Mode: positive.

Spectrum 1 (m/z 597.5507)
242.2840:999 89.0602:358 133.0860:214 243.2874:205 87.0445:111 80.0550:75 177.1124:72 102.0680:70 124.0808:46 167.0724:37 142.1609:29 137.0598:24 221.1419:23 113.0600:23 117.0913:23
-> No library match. No formula scored well. Small ions: 89.0602 C4H9O2+, 87.0445 C4H7O2+. Possible markers: 89.0602 (polyethylene glycol unit). Retention 239 s.

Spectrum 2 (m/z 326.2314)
291.2002:999 112.0759:868[C6H10NO+] 273.1844:862[C18H25O2+ loss of 2 H2O + NH3] 121.1013:533[C9H13+] 95.0860:532[C7H11+] 81.0704:499[C6H9+] 284.2219:478[C16H30NO3+ loss of C2H2O] 107.0859:430[C8H11+] 255.1738:419[C18H23O+ loss of H9NO3] 135.1170:396[C10H15+] 93.0713:371 89.0602:370 107.0494:354[C7H7O+] 193.1224:330[C12H17O2+] 109.1016:307[C8H13+] 133.1029:306 133.0860:302 131.0856:300[C10H11+] 263.2048:292 290.2165:283 309.1566:281 119.0859:267[C9H11+] 125.0962:263[C8H13O+] 163.1116:260[C11H15O+] 79.0547:256[C6H7+] 121.0650:256[C8H9O+] 147.1168:254[C11H15+] 145.1012:241[C11H13+] 135.0804:239[C9H11O+] 161.0960:231[C11H13O+] 175.1142:224 292.1980:222 105.0713:217 274.1882:217 97.1016:210[C7H13+] 123.0807:208[C8H11O+]
-> The ion is C18H32NO4+. Retention 243 s.

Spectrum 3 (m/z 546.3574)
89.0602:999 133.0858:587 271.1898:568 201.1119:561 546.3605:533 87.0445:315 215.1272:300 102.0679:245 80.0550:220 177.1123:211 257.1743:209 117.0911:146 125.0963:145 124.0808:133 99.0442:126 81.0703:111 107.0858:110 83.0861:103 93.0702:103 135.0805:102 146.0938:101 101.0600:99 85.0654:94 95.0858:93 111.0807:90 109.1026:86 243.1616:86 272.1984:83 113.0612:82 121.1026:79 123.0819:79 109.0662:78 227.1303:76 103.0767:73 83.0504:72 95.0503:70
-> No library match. No formula scored well. Small ions: 125.0963 C8H13O+, 111.0807 C7H11O+, 107.0858 C8H11+, 101.0600 C5H9O2+, 95.0858 C7H11+, 93.0702 C7H9+, 89.0602 C4H9O2+, 87.0445 C4H7O2+, 85.0654 C5H9O+, 83.0861 C6H11+, 81.0703 C6H9+. Possible markers: 89.0602 (polyethylene glycol unit). Retention 245 s.

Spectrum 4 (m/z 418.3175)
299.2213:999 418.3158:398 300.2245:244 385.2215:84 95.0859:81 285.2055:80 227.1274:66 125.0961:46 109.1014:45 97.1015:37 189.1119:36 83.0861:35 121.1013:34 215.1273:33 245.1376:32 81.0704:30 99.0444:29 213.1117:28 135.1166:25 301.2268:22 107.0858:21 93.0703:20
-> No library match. Ranked ion formulas (unconfirmed): C22H44NO6+ (score 0.33, explains 85%). Small ions: 95.0859 C7H11+. Retention 246 s.

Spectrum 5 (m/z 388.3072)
269.2108:999[C16H29O3+] 388.3057:374[C21H42NO5+ (precursor)] 270.2141:215 95.0859:101[C7H11+] 81.0704:78[C6H9+] 243.0989:67 109.1014:53[C8H13+] 119.0858:52[C9H11+] 255.1948:51[C15H27O3+] 83.0861:44[C6H11+] 343.1874:43 97.1016:40[C7H13+] 89.0601:39 93.0703:38 107.0857:34 125.0964:32 99.0443:29 143.0106:28 189.1123:27 133.1009:24 91.0547:23 135.0804:21 105.0703:21 121.1009:21 101.0962:20 85.0653:20
-> Best ion formula, uncertain: C21H42NO5+. Retention 247 s.

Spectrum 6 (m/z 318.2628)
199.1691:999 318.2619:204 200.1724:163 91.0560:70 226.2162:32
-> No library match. Ranked ion formulas (unconfirmed): C17H36NO4+ (score 0.51, explains 64%). Retention 247 s.

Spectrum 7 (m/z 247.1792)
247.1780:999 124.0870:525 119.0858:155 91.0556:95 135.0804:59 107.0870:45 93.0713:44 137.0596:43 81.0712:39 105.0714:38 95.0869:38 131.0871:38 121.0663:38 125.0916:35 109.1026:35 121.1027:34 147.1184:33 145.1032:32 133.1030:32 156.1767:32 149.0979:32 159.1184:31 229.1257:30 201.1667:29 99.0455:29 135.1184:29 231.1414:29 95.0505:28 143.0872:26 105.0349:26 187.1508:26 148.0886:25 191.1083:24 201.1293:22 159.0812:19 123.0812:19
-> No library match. No formula scored well. Small ions: 119.0858 C9H11+. Retention 248 s.

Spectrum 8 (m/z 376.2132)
191.1064:999[C12H15O2+] 209.1170:665[C12H17O3+] 135.0803:378[C9H11O+] 173.0985:248 238.2161:242 192.1100:150 99.0444:132[C5H7O2+] 274.1931:120[C18H26O2+•] 95.0869:108 210.1203:97 197.1151:92 119.0856:87[C9H11+] 107.0858:87[C8H11+] 81.0711:85 125.0961:84[C8H13O+] 93.0705:83[C7H9+] 109.1015:75[C8H13+] 133.1014:70 121.1029:63 109.0652:58[C7H9O+] 91.0556:55 97.0651:53[C6H9O+] 123.0806:51[C8H11O+] 147.1186:50 149.0977:47 111.0818:47 85.0662:46 105.0714:44 95.0506:43 145.1031:43 137.0978:42 155.1086:41 161.0982:41 193.1413:40 123.1183:40 153.0929:40
-> Best ion formula, uncertain: C21H30NO5+. Retention 249 s.

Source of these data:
Listed for the study as a whole: Homo sapiens, environmental samples
Instrument: Orbitrap (Q-Exactive)
Study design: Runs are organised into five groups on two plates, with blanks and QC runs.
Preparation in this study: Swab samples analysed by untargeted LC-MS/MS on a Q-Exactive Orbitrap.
Material: swab
